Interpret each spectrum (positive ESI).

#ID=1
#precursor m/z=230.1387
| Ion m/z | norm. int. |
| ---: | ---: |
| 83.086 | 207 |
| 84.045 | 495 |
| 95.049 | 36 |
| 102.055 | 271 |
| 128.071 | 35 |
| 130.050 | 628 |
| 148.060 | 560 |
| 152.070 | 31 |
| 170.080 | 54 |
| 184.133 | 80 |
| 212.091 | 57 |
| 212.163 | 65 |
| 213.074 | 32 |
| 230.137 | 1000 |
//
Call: Losses from the precursor: CH2O2 to 184.133. Fragments with one fitting formula: 130.050 C5H8NO3+, 128.071 C6H10NO2+, 102.055 C4H8NO2+, 95.049 C6H7O+, 84.045 C4H6NO+, 83.086 C6H11+. Commonly read as 84.045 (glutamate or glutamine fragment), though other structures fit. RT 146 s.

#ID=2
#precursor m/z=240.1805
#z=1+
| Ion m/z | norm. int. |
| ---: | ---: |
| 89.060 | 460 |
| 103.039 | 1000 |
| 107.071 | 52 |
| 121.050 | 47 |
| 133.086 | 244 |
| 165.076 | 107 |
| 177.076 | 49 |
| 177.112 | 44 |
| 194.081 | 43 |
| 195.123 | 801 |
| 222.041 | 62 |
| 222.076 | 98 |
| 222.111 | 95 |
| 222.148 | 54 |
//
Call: Ion C10H26NO5+, likely [M+NH4]+ of C10H22O5; structure open. Estimated probability 0.81. RT 147 s.
Annotated peaks: 195.123 C8H19O5+ | 177.112 C8H17O4+ | 121.050 C4H9O4+ | 107.071 C4H11O3+ | 103.039 C4H7O3+ | 89.060 C4H9O2+

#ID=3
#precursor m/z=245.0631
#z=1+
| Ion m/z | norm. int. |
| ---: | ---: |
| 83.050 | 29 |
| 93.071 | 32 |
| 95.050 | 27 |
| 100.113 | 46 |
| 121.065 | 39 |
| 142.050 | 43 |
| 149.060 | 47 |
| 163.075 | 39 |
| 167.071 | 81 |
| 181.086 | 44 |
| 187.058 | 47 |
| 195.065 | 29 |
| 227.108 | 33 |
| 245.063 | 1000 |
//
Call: Fragments with one fitting formula: 142.050 C6H8NO3+, 121.065 C8H9O+, 95.050 C6H7O+, 93.071 C7H9+, 83.050 C5H7O+. RT 155 s.

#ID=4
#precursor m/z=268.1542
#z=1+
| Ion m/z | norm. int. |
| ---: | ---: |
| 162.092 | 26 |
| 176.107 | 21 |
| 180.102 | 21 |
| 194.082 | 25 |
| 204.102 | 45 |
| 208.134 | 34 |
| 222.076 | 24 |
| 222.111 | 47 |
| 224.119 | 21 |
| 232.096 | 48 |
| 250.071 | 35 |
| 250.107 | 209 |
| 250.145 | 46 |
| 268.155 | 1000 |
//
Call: The ion is C14H22NO4+. RT 158 s.

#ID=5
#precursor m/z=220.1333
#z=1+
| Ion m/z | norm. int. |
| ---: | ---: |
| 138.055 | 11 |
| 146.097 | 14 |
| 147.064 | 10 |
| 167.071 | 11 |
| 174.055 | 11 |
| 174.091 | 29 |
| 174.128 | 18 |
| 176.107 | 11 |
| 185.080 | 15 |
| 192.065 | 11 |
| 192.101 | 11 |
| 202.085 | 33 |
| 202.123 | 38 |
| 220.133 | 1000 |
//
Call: The ion is C13H18NO2+. RT 164 s.

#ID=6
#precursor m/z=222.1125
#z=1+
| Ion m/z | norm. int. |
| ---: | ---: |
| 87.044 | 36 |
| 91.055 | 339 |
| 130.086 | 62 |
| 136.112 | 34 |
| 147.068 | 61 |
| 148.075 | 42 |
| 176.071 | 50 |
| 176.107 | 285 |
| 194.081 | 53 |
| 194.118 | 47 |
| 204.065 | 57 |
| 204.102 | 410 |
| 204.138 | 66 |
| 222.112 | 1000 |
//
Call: Ion C12H16NO3+, likely [M+H]+ of C12H15NO3; structure open. Estimated probability 0.85. RT 171 s.
Annotated peaks: 222.112 C12H16NO3+ (precursor) | 204.102 C12H14NO2+ | 194.118 C11H16NO2+ | 194.081 C10H12NO3+ | 176.107 C11H14NO+ | 176.071 C10H10NO2+ | 148.075 C9H10NO+ | 147.068 C9H9NO+• | 136.112 C9H14N+ | 130.086 C6H12NO2+ | 91.055 C7H7+ | 87.044 C4H7O2+

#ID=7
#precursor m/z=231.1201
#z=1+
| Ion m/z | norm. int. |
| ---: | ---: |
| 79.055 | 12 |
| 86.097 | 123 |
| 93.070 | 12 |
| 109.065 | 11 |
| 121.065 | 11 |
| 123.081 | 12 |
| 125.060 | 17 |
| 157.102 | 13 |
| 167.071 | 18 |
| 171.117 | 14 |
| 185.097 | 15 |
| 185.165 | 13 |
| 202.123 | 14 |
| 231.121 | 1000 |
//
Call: Fragments with one fitting formula: 171.117 C13H15+, 157.102 C12H13+, 93.070 C7H9+, 79.055 C6H7+. RT 181 s.

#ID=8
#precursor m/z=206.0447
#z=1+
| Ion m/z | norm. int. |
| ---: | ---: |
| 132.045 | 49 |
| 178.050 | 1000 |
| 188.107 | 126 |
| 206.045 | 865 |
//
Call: Tentatively xanthurenic acid, O=C(O)c1cc(O)c2cccc(O)c2n1 (C10H7NO4, [M+H]+). Likely class: Quinolines and derivatives. Estimated probability 0.58. RT 186 s.
Ranked candidates for C10H7NO4 [M+H]+: xanthurenic acid, O=C(O)c1cc(O)c2cccc(O)c2n1 0.58 | 6-hydroxykynurenic acid, O=C(O)c1cc(=O)c2cc(O)ccc2[nH]1 0.05 | something else 0.37
Annotated peaks: 206.045 C10H8NO4+ (precursor) | 178.050 C9H8NO3+ | 132.045 C8H6NO+

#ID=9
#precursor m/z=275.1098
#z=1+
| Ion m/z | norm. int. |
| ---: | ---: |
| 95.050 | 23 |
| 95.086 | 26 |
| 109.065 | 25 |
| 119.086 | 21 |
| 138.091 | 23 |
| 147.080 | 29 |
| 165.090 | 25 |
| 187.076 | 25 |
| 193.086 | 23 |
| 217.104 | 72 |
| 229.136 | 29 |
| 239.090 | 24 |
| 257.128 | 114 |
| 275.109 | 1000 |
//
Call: Losses from the precursor: 2 H2O to 239.090. Fragments with one fitting formula: 119.086 C9H11+, 109.065 C7H9O+, 95.086 C7H11+, 95.050 C6H7O+. RT 187 s.

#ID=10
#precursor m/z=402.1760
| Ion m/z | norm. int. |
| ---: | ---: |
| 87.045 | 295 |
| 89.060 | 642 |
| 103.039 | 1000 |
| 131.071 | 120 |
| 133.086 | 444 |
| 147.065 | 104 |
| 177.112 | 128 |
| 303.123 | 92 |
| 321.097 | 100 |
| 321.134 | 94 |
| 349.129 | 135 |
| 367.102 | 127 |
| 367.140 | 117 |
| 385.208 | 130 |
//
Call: Ion formula probably C18H28NO9+. Estimated probability 0.60. RT 240 s.
Annotated peaks: 367.140 C18H23O8+ | 349.129 C18H21O7+ | 321.134 C17H21O6+ | 321.097 C16H17O7+ | 303.123 C17H19O5+ | 177.112 C8H17O4+ | 147.065 C6H11O4+ | 133.086 C6H13O3+ | 131.071 C6H11O3+ | 103.039 C4H7O3+ | 89.060 C4H9O2+ | 87.045 C4H7O2+

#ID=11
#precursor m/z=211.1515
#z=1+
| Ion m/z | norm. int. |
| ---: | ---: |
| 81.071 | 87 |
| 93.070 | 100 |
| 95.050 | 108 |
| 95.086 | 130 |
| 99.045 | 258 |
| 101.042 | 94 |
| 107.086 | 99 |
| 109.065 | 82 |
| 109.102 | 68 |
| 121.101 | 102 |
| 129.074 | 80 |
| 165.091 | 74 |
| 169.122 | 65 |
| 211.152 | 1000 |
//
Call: Ion formula probably C13H23S+. This spectrum alone may not be enough to confirm it. Estimated probability 0.83. RT 242 s.
Annotated peaks: 211.152 C13H23S+ (precursor) | 129.074 C7H13S+ | 121.101 C9H13+ | 109.102 C8H13+ | 107.086 C8H11+ | 101.042 C5H9S+ | 95.086 C7H11+ | 93.070 C7H9+ | 81.071 C6H9+

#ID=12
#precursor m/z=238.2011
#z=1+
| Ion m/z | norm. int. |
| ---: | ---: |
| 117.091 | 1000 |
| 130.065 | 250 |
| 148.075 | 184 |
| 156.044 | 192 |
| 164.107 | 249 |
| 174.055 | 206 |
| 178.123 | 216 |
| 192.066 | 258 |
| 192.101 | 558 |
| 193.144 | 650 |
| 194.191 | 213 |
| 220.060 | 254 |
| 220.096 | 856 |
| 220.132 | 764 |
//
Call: Ion formula probably C11H28NO4+. This spectrum alone may not be enough to confirm it. RT 243 s.

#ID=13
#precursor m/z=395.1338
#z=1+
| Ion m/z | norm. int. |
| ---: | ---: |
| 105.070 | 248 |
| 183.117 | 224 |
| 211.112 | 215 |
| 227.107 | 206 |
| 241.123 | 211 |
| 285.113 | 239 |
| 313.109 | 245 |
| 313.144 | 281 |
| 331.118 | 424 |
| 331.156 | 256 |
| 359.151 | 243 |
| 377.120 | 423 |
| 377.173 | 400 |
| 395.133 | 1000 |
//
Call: Ion formula probably C19H23O9+. Estimated probability 0.90. RT 271 s.
Annotated peaks: 395.133 C19H23O9+ (precursor) | 331.118 C18H19O6+ | 313.109 C18H17O5+ | 285.113 C17H17O4+ | 241.123 C16H17O2+ | 227.107 C15H15O2+ | 211.112 C15H15O+ | 183.117 C14H15+ | 105.070 C8H9+

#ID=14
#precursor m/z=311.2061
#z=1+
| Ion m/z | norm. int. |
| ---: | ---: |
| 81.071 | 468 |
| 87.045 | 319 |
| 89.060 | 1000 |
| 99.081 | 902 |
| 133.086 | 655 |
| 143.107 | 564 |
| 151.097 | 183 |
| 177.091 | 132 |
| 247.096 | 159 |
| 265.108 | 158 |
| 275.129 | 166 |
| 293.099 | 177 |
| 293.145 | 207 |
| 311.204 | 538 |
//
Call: Ranked ion formulas (unconfirmed): C14H31O7+, score 0.88. Top candidate: [M+H]+ of C14H30O7. Under C14H31O7+: assigned ions: 151.097 C6H15O4+, 143.107 C8H15O2+, 133.086 C6H13O3+, 99.081 C6H11O+, 89.060 C4H9O2+, 87.045 C4H7O2+, 81.071 C6H9+. RT 273 s.

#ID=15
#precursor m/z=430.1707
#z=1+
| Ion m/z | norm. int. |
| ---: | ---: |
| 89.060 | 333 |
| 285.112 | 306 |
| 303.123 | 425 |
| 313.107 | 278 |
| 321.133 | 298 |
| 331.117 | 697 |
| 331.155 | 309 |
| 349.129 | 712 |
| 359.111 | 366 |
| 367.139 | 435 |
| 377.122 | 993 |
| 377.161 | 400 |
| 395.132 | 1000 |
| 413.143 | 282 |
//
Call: Ion C19H28NO10+, likely [M+NH4]+ of C19H24O10; structure open. Estimated probability 0.95. RT 274 s.
Annotated peaks: 367.139 C18H23O8+ | 349.129 C18H21O7+ | 331.117 C18H19O6+ | 321.133 C17H21O6+ | 313.107 C18H17O5+ | 303.123 C17H19O5+ | 285.112 C17H17O4+ | 89.060 C4H9O2+

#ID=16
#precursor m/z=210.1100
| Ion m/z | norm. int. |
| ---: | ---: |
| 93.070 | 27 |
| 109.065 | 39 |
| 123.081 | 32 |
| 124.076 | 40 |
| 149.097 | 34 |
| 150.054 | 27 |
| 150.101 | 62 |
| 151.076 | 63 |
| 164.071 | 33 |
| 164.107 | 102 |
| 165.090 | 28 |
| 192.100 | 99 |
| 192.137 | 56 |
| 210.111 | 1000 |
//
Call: Ion C9H17NNaO3+, likely [M+Na]+ of C9H17NO3; structure open. Another ion of the same compound would help confirm this. Estimated probability 0.91. RT 274 s.
Annotated peaks: 210.111 C9H17NNaO3+ (precursor) | 192.100 C9H15NNaO2+ | 151.076 C9H11O2+ | 124.076 C7H10NO+ | 123.081 C8H11O+ | 109.065 C7H9O+ | 93.070 C7H9+

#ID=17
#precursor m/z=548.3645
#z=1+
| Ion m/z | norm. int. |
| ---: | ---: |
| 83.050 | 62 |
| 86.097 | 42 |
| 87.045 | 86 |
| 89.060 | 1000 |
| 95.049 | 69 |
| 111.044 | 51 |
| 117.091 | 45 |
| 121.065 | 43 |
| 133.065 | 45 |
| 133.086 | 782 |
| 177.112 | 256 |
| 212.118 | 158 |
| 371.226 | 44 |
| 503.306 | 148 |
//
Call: Ion C24H54NO12+, likely [M+NH4]+ of C24H50O12; structure open. Likely class: Organooxygen compounds. Estimated probability 0.90. RT 277 s.
Ranked candidates for C24H50O12 [M+NH4]+: CCOCCOCCOCCOCCOCCOCCOCCOCCOCCOCCOCCO (in silico) 0.13 | something else 0.87
Annotated peaks: 503.306 C22H47O12+ | 177.112 C8H17O4+ | 133.086 C6H13O3+ | 133.065 C9H9O+ | 121.065 C8H9O+ | 117.091 C6H13O2+ | 111.044 C6H7O2+ | 95.049 C6H7O+ | 89.060 C4H9O2+ | 87.045 C4H7O2+ | 83.050 C5H7O+

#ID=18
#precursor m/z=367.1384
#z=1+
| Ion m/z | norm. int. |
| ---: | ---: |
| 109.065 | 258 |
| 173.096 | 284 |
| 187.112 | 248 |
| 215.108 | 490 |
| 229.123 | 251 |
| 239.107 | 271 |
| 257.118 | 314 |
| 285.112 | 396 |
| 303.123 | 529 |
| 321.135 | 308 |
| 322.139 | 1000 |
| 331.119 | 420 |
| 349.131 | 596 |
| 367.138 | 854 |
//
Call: Ion C18H23O8+, likely [M+H]+ of C18H22O8; structure open. Estimated probability 0.90. RT 278 s.
Annotated peaks: 367.138 C18H23O8+ (precursor) | 331.119 C18H19O6+ | 321.135 C17H21O6+ | 303.123 C17H19O5+ | 285.112 C17H17O4+ | 257.118 C16H17O3+ | 239.107 C16H15O2+ | 229.123 C15H17O2+ | 215.108 C14H15O2+ | 187.112 C13H15O+ | 173.096 C12H13O+ | 109.065 C7H9O+

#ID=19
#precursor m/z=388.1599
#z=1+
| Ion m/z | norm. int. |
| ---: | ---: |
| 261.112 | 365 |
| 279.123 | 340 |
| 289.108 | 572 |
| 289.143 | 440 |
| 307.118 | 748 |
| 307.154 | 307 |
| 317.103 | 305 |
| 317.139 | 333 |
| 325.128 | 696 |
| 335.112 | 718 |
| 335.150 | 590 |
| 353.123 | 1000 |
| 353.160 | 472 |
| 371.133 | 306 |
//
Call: Ion C17H26NO9+, likely [M+NH4]+ of C17H22O9; structure open. Estimated probability 0.97. RT 279 s.
Annotated peaks: 335.112 C17H19O7+ | 325.128 C16H21O7+ | 317.103 C17H17O6+ | 307.118 C16H19O6+ | 289.108 C16H17O5+ | 279.123 C15H19O5+ | 261.112 C15H17O4+

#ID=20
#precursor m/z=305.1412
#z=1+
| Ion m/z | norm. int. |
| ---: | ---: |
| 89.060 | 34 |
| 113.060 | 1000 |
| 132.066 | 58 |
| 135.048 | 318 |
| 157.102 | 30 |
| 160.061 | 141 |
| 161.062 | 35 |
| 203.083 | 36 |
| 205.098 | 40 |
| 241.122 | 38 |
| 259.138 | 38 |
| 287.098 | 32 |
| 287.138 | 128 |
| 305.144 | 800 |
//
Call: Ion formula probably C14H25O5S+. Estimated probability 0.76. RT 280 s.
Annotated peaks: 305.144 C14H25O5S+ (precursor) | 135.048 C5H11O2S+ | 113.060 C6H9O2+

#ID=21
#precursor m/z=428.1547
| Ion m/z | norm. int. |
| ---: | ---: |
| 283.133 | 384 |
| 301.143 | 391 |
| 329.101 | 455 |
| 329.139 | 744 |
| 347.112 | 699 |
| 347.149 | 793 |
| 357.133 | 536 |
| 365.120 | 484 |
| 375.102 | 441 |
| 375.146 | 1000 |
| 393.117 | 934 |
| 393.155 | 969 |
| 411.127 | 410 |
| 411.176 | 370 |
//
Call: Ion C19H26NO10+, likely [M+NH4]+ of C19H22O10; structure open. RT 282 s.

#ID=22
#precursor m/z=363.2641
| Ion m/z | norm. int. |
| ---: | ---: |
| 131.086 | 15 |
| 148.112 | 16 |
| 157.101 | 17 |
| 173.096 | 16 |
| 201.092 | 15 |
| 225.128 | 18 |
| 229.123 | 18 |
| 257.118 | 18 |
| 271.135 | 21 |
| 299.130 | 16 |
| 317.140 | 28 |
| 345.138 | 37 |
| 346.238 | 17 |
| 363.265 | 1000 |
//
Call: Ion formula probably C21H35N2O3+. Estimated probability 0.60. RT 284 s.
Annotated peaks: 363.265 C21H35N2O3+ (precursor) | 346.238 C21H32NO3+ | 173.096 C12H13O+ | 157.101 C12H13+ | 148.112 C10H14N+ | 131.086 C10H11+

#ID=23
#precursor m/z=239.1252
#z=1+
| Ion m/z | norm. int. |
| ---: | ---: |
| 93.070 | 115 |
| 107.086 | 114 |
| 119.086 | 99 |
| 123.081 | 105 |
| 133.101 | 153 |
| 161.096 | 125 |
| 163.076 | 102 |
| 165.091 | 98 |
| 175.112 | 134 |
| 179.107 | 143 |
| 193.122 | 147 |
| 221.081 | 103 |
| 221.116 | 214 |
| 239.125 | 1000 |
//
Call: Ion C11H20NaO4+, likely [M+Na]+ of C11H20O4; structure open. Estimated probability 0.85. RT 294 s.
Annotated peaks: 239.125 C11H20NaO4+ (precursor) | 221.116 C11H18NaO3+ | 179.107 C11H15O2+ | 165.091 C10H13O2+ | 161.096 C11H13O+ | 133.101 C10H13+ | 123.081 C8H11O+ | 119.086 C9H11+ | 107.086 C8H11+ | 93.070 C7H9+

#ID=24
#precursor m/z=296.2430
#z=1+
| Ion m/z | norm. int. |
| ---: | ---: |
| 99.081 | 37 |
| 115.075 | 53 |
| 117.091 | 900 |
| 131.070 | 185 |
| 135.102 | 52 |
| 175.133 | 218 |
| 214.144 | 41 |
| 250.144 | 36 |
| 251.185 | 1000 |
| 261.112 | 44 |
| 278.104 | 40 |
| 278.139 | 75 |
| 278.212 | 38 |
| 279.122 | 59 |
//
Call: Tentatively CCOCC(C)OCC(C)OCC(C)OCC(C)O (C14H30O5, [M+NH4]+). Likely class: Organooxygen compounds. Estimated probability 0.59. RT 304 s.
Ranked candidates for C14H30O5 [M+NH4]+: CCOCC(C)OCC(C)OCC(C)OCC(C)O 0.59 | 2-[2-[2-(2-ethoxypropoxy)propoxy]propoxy]propan-1-ol, CCOC(C)COC(C)COC(C)COC(C)CO 0.06 | something else 0.35
Annotated peaks: 251.185 C12H27O5+ | 135.102 C6H15O3+ | 131.070 C6H11O3+ | 117.091 C6H13O2+ | 115.075 C6H11O2+

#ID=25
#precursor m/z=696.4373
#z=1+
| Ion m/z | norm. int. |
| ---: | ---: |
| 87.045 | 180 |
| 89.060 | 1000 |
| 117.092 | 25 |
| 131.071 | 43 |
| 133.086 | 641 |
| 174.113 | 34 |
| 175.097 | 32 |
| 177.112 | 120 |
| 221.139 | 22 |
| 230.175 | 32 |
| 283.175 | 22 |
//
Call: Likely HO-PEG15-OH, OCCOCCOCCOCCOCCOCCOCCOCCOCCOCCOCCOCCOCCOCCOCCO (C30H62O16, [M+NH4]+). Estimated probability 0.89. RT 315 s.
Ranked candidates for C30H62O16 [M+NH4]+: HO-PEG15-OH, OCCOCCOCCOCCOCCOCCOCCOCCOCCOCCOCCOCCOCCOCCOCCO 0.89 | something else 0.11
Annotated peaks: 177.112 C8H17O4+ from *CCOCCOCCOCCO | 133.086 C6H13O3+ from *CCOCCOCCO | 131.071 C6H11O3+ | 89.060 C4H9O2+ from *CCOCCO | 87.045 C4H7O2+

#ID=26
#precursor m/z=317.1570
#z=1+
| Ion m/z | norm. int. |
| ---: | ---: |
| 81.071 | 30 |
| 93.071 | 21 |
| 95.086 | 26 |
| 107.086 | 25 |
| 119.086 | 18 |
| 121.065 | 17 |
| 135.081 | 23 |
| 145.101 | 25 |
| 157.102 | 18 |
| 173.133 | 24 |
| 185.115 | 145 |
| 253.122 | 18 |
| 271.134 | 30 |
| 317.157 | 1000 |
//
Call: Losses from the precursor: C5H8O4 to 185.115. Fragments with one fitting formula: 173.133 C13H17+, 157.102 C12H13+, 145.101 C11H13+, 135.081 C9H11O+, 121.065 C8H9O+, 119.086 C9H11+, 107.086 C8H11+, 95.086 C7H11+, 93.071 C7H9+, 81.071 C6H9+. Ranked ion formulas (unconfirmed): C13H26NaO7+, score 0.18. RT 315 s.

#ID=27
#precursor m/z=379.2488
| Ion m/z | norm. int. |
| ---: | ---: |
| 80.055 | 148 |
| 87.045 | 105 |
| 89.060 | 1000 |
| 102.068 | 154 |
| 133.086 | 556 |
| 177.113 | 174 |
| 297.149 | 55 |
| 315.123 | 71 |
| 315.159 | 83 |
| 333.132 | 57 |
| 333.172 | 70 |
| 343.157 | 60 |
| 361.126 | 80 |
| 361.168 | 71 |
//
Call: Ion formula probably C22H35O5+. Estimated probability 0.76. RT 317 s.
Annotated peaks: 87.045 C4H7O2+

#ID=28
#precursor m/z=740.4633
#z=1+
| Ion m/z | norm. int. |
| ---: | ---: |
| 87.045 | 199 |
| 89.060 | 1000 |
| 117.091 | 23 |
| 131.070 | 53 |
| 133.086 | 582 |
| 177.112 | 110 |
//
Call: Likely HO-PEG16-OH, OCCOCCOCCOCCOCCOCCOCCOCCOCCOCCOCCOCCOCCOCCOCCOCCO (C32H66O17, [M+NH4]+). Likely class: Organooxygen compounds. Estimated probability 0.84. RT 318 s.
Ranked candidates for C32H66O17 [M+NH4]+: HO-PEG16-OH, OCCOCCOCCOCCOCCOCCOCCOCCOCCOCCOCCOCCOCCOCCOCCOCCO 0.84 | something else 0.16
Annotated peaks: 177.112 C8H17O4+ from *CCOCCOCCOCCO | 133.086 C6H13O3+ from *CCOCCOCCO | 131.070 C6H11O3+ | 89.060 C4H9O2+ from *CCOCCO | 87.045 C4H7O2+

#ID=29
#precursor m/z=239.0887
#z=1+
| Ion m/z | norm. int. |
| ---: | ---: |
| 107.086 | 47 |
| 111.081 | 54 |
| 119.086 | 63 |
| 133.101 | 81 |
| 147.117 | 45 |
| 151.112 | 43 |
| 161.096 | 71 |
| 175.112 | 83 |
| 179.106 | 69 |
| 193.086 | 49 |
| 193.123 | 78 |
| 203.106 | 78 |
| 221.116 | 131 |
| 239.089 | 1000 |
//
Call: The ion is C10H16NaO5+. Another ion of the same compound would help confirm this. Estimated probability 0.97. RT 319 s.
Annotated peaks: 239.089 C10H16NaO5+ (precursor) | 119.086 C9H11+ | 111.081 C7H11O+ | 107.086 C8H11+

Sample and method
Source given for the study: environmental samples
MS platform: Q Exactive
Preparation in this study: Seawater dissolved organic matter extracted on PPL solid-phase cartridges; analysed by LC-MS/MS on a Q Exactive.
Extract: PPL solid phase extraction
Material: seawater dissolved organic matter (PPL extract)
Setting: coastal survey (SMART)
Data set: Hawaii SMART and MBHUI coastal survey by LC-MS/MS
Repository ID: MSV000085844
